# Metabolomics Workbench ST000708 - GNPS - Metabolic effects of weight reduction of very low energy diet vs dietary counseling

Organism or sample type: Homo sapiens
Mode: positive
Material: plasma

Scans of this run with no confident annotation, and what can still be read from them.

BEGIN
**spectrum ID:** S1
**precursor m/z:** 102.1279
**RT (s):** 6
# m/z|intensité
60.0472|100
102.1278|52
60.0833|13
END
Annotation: Tentative composition C6H16N+.

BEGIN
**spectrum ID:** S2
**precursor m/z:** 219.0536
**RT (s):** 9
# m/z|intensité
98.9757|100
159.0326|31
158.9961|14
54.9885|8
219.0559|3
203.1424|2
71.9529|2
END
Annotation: Likely metal adduct ion. Estimated probability 0.60.

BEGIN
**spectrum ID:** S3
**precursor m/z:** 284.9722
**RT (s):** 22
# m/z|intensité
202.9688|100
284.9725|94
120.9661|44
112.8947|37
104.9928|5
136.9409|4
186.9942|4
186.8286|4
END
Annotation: Likely inorganic or metal-containing ion. Estimated probability 0.80.

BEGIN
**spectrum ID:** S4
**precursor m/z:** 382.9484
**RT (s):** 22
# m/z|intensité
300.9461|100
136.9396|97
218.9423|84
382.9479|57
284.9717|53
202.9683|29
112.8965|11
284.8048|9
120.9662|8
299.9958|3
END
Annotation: Likely inorganic or metal-containing ion. Estimated probability 0.80.

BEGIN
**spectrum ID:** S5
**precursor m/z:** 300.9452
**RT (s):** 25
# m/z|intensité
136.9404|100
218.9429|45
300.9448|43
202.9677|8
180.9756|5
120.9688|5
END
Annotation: Likely inorganic or metal-containing ion. Estimated probability 0.80.

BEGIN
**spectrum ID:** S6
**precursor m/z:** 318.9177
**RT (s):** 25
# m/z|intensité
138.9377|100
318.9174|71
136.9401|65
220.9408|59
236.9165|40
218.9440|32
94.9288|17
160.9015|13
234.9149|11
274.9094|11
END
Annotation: Likely inorganic or metal-containing ion. Estimated probability 0.80.

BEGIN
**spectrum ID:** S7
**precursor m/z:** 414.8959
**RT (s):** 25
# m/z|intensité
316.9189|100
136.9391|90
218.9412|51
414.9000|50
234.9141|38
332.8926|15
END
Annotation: Likely inorganic or metal-containing ion. Estimated probability 0.80.

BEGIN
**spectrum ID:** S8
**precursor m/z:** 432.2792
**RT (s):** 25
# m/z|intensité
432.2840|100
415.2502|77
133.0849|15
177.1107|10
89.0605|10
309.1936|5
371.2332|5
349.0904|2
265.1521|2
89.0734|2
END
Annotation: Tentative composition C18H42NO10+. This scan alone may not settle the call.

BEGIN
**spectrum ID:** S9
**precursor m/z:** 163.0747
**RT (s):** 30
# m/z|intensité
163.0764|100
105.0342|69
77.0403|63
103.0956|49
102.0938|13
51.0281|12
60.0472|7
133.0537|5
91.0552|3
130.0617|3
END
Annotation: The ion is C10H11O2+. This scan alone may not settle the call.

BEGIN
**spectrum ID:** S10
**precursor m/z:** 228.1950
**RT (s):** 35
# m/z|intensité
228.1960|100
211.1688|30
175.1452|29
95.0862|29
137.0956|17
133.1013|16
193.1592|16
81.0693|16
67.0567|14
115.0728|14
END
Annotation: Precursor loses NH3 to 211.1688, H2O + NH3 to 193.1592. Fragments with one fitting formula: 95.0862 C7H11+, 81.0693 C6H9+.

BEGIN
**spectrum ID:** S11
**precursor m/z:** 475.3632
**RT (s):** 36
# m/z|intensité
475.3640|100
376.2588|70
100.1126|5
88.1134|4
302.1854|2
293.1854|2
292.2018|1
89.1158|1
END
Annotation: Tentative formulas, best first: C27H47N4O3+ 0.15. Fragments with one fitting formula: 100.1126 C6H14N+.

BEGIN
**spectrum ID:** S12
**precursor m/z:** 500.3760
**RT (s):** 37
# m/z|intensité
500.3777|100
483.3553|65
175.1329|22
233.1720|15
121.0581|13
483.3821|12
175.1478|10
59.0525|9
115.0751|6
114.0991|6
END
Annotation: Tentatively PPG (8), CC(O)COC(C)COC(C)COC(C)COC(C)COC(C)COC(C)COC(C)CO or a related isomer (C24H50O9, [M+NH4]+). Estimated probability 0.65.
Ranked candidates for C24H50O9 [M+NH4]+: PPG (8), CC(O)COC(C)COC(C)COC(C)COC(C)COC(C)COC(C)COC(C)CO: 0.19 | CC(O)COC(C)COC(C)COC(C)COCC(C)OCC(C)OCC(C)OCC(C)O: 0.07 | OCCCOCCCOCCCOCCCOCCCOCCCOCCCOCCCO: 0.06 | not listed: 0.68
Fragment ions: 115.0751 = C6H11O2+ | 175.1329 = C9H19O3+ | 175.1478 = C13H19+ | 483.3553 = C24H51O9+ (NH3 lost) | 500.3777 = precursor

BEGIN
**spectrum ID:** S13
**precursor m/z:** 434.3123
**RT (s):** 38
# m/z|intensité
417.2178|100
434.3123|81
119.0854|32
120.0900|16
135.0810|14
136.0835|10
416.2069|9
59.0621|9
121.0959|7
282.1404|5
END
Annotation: Fragments with one fitting formula: 135.0810 C9H11O+, 119.0854 C9H11+.

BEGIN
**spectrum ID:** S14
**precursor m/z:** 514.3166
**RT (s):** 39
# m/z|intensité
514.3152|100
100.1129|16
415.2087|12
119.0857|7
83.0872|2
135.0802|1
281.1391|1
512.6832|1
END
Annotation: Tentative formulas, best first: C30H44NO6+ 0.45. Fragments with one fitting formula: 119.0857 C9H11+, 100.1129 C6H14N+.

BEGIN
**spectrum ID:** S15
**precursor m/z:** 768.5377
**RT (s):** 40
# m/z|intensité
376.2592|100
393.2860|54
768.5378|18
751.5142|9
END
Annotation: Tentative composition C42H70N7O6+. Another ion of the same compound would help confirm this. Estimated probability 0.72.
Fragment ions: 376.2592 = C21H34N3O3+ | 393.2860 = C21H37N4O3+ | 751.5142 = C42H67N6O6+ (NH3 lost) | 768.5378 = precursor

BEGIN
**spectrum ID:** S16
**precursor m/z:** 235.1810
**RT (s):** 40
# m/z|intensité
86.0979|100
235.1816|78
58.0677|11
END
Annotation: Tentative composition C14H23N2O+. This scan alone may not settle the call.

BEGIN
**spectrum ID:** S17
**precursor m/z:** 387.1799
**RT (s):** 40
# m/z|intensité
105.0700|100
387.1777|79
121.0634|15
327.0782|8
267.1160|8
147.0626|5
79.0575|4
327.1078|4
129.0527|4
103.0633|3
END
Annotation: Tentative composition C22H27O6+. This scan alone may not settle the call. Estimated probability 0.71.
Ranked candidates for C22H26O6 [M+H]+: Cc1ccc(C2OC3COC(c4ccc(C)cc4)OC3C(C(O)CO)O2)cc1: 0.24 | Cc1cccc(C2OC3COC(c4cccc(C)c4)OC3C(C(O)CO)O2)c1: 0.04 | Cc1ccccc1C1OC2COC(c3ccccc3C)OC2C(C(O)CO)O1: 0.04 | Cc1ccc(C2OC3COC(c4ccccc4C)OC3C(C(O)CO)O2)cc1: 0.03 | not listed: 0.65
Fragment ions: 105.0700 = C8H9+ | 267.1160 = C21H15+ (CH12O6 lost) | 387.1777 = precursor

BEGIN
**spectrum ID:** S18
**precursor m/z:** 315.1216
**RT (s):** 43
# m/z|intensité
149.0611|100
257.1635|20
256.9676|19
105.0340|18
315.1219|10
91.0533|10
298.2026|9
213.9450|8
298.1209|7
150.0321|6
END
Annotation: Tentative composition C18H19O5+. This scan alone may not settle the call.

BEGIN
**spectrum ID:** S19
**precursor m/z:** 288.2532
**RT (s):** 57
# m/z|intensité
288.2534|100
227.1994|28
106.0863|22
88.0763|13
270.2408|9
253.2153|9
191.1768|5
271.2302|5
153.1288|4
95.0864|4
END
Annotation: Tentatively Lauryl diethanolamide, CCCCCCCCCCCC(=O)N(CCO)CCO or a related isomer (C16H33NO3, [M+H]+). This scan alone may not settle the call. Estimated probability 0.54.
Ranked candidates for C16H33NO3 [M+H]+: Lauryl diethanolamide, CCCCCCCCCCCC(=O)N(CCO)CCO: 0.54 | not listed: 0.46
Fragment ions: 88.0763 = C4H10NO+ | 95.0864 = C7H11+ (C9H23NO3 lost) | 106.0863 = C4H12NO2+ (C12H22O lost) | 227.1994 = C14H27O2+ (C2H7NO lost) | 253.2153 = C16H29O2+ (H2O + NH3 lost) | 288.2534 = precursor

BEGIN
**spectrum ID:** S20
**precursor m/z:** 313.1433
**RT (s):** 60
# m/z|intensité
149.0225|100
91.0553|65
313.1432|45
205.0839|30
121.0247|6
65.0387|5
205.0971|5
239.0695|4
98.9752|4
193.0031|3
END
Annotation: Likely Benzyl butyl phthalate, CCCCOC(=O)c1ccccc1C(=O)OCc1ccccc1 or a close isomer (C19H20O4, [M+H]+). Estimated probability 0.81.
Ranked candidates for C19H20O4 [M+H]+: Benzyl butyl phthalate, CCCCOC(=O)c1ccccc1C(=O)OCc1ccccc1: 0.45 | not listed: 0.55
Fragment ions: 65.0387 = C5H5+ | 91.0553 = C7H7+ | 149.0225 = C8H5O3+ (C11H16O lost) | 239.0695 = C15H11O3+ (C4H10O lost) | 313.1432 = precursor

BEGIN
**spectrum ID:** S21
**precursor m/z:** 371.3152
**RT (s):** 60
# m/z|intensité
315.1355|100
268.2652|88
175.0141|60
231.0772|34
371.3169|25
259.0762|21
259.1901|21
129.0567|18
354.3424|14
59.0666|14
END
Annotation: The ion is C22H43O4+. This scan alone may not settle the call. Some main peaks are unassigned, so the spectrum may be mixed.

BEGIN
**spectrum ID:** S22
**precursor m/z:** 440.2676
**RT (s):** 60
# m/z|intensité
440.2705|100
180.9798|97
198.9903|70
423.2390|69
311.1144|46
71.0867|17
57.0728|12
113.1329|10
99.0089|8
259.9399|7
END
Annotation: [M+NH4]+ of C20H38O7S, probably Docusate, CCCCC(CC)COC(=O)CC(C(=O)OCC(CC)CCCC)S(=O)(=O)O. Estimated probability 0.77.
Ranked candidates for C20H38O7S [M+NH4]+: Docusate, CCCCC(CC)COC(=O)CC(C(=O)OCC(CC)CCCC)S(=O)(=O)O: 0.77 | 1,4-dioctoxy-1,4-dioxobutane-2-sulfonic acid, CCCCCCCCOC(=O)CC(C(=O)OCCCCCCCC)S(=O)(=O)O: 0.04 | not listed: 0.19
Fragment ions: 71.0867 = C5H11+ | 113.1329 = C8H17+ (piece *CC(CC)CCCC) | 180.9798 = C4H5O6S+ | 198.9903 = C4H7O7S+ | 311.1144 = C12H23O7S+ (C8H19N lost) | 423.2390 = C20H39O7S+ (NH3 lost) | 440.2705 = precursor

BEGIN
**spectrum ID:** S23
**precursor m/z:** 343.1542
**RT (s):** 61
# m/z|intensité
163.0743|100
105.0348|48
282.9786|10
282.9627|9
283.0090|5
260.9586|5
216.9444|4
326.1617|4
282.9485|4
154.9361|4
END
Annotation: Tentatively Di(propylene glycol) dibenzoate, CC(COCC(C)OC(=O)c1ccccc1)OC(=O)c1ccccc1 (C20H22O5, [M+H]+). This scan alone may not settle the call. Estimated probability 0.66.
Ranked candidates for C20H22O5 [M+H]+: Di(propylene glycol) dibenzoate, CC(COCC(C)OC(=O)c1ccccc1)OC(=O)c1ccccc1: 0.66 | 3-(3-benzoyloxypropoxy)propyl benzoate, O=C(OCCCOCCCOC(=O)c1ccccc1)c1ccccc1: 0.09 | 2-(2-benzoyloxypropoxy)propyl benzoate, CC(COC(=O)c1ccccc1)OCC(C)OC(=O)c1ccccc1: 0.07 | not listed: 0.18
Fragment ions: 163.0743 = C10H11O2+ (C10H12O3 lost)

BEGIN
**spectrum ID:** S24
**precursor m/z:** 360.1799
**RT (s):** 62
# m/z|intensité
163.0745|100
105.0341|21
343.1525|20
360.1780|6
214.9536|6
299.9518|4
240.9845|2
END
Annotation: Tentatively Di(propylene glycol) dibenzoate, CC(COCC(C)OC(=O)c1ccccc1)OC(=O)c1ccccc1 or a related isomer (C20H22O5, [M+NH4]+). Estimated probability 0.58.
Ranked candidates for C20H22O5 [M+NH4]+: Di(propylene glycol) dibenzoate, CC(COCC(C)OC(=O)c1ccccc1)OC(=O)c1ccccc1: 0.40 | 3-(3-benzoyloxypropoxy)propyl benzoate, O=C(OCCCOCCCOC(=O)c1ccccc1)c1ccccc1: 0.08 | 2-(2-benzoyloxypropoxy)propyl benzoate, CC(COC(=O)c1ccccc1)OCC(C)OC(=O)c1ccccc1: 0.04 | 2-(1-benzoyloxypropan-2-yloxy)propyl benzoate, CC(COC(=O)c1ccccc1)OC(C)COC(=O)c1ccccc1: 0.03 | not listed: 0.45
Fragment ions: 105.0341 = C7H5O+ | 163.0745 = C10H11O2+ (C10H15NO3 lost) | 343.1525 = C20H23O5+ (NH3 lost) | 360.1780 = precursor

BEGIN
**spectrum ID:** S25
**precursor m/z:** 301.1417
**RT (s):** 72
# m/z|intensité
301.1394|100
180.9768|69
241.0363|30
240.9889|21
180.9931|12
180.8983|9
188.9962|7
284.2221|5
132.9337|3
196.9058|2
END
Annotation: Tentative composition C16H22NaO4+. Another ion of the same compound would help confirm this. Some main peaks are unassigned, so the spectrum may be mixed.

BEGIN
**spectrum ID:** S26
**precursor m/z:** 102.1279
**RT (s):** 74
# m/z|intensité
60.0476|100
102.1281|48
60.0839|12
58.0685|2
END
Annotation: Tentative composition C6H16N+.

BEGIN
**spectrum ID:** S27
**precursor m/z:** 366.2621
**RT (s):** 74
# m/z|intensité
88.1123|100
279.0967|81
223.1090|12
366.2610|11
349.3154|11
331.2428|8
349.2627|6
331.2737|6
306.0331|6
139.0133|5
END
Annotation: Tentative composition C21H36NO4+. This scan alone may not settle the call.

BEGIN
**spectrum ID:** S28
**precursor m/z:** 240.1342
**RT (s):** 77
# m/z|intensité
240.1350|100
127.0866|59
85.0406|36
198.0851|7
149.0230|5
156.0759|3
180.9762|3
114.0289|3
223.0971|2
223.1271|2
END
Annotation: Tentative composition C11H18N3O3+. Estimated probability 0.59.
Fragment ions: 85.0406 = C3H5N2O+ (C8H13NO2 lost) | 114.0289 = C3H4N3O2+ (C8H14O lost) | 127.0866 = C6H11N2O+ (C5H7NO2 lost) | 156.0759 = C6H10N3O2+ (C5H8O lost) | 240.1350 = precursor

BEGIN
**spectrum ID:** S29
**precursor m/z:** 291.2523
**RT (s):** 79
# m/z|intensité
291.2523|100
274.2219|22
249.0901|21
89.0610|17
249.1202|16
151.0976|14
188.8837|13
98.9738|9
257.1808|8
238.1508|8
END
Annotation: Tentative composition C16H35O4+. This scan alone may not settle the call.

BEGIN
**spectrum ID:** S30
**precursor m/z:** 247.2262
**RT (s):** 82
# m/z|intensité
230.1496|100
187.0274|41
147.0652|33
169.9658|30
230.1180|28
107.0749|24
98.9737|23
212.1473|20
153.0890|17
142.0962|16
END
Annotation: Tentative composition C14H31O3+. This scan alone may not settle the call. Some main peaks are unassigned, so the spectrum may be mixed.

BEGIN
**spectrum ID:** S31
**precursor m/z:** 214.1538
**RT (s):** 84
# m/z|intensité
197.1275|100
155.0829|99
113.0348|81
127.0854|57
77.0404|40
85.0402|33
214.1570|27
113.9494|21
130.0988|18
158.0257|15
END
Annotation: Tentative composition C10H20N3O2+. The call may need more than this one scan.

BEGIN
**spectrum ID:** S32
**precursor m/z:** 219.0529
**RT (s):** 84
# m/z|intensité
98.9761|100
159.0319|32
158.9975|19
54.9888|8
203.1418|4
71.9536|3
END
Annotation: Likely metal adduct ion. Estimated probability 0.60.

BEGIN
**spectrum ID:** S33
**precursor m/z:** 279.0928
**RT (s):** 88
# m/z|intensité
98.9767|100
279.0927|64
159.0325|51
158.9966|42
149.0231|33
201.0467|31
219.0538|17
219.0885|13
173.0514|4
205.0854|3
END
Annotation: The ion is C18H16OP+. Some main peaks are unassigned, so the spectrum may be mixed.

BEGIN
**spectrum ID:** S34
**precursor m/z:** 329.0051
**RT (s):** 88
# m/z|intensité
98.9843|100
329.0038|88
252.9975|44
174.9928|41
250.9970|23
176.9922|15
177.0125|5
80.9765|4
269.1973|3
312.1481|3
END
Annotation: Tentative composition C9H19Cl3O4P+. What was isolated is the M+2 isotope of that ion.
